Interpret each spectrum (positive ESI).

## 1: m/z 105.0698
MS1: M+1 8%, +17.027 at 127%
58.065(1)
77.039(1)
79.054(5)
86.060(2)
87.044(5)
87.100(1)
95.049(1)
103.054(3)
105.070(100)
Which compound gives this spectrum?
Precursor loses C2H4 to 77.039. Fragments: 79.054 C6H7+, 77.039 C6H5+. Tentative composition C8H9+. Possibly formed in the source. Elutes at 0.7 min. CE 30.

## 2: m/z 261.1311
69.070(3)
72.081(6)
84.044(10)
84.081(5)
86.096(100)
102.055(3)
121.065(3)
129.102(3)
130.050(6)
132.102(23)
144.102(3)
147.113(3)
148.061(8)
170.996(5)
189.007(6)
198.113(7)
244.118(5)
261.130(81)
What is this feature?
Fragments with one fitting formula: 132.102 C6H14NO2+, 86.096 C5H12N+, 84.044 C4H6NO+. The spectrum may be mixed. Elutes at 0.7 min. CE 30.

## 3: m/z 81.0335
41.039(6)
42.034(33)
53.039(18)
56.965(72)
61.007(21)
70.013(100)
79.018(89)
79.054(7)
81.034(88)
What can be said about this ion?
Likely formula C5H4O ([M+H]+, ion C5H5O+). The spectrum may be mixed. Elutes at 0.8 min. CE 30.

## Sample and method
Organism or sample type: Medicago sativa (alfalfa silage)
Acquired on: Thermo Orbitrap Exploris 120
Treatment: no inoculation (water spray control)
Material: alfalfa silage
Method: positive mode
Sample metadata: chromatography: Reversed phase; Phenomenex Kinetex HILIC (50 x 2.1 mm, 2.6 μm); sample source: CK Silage
Data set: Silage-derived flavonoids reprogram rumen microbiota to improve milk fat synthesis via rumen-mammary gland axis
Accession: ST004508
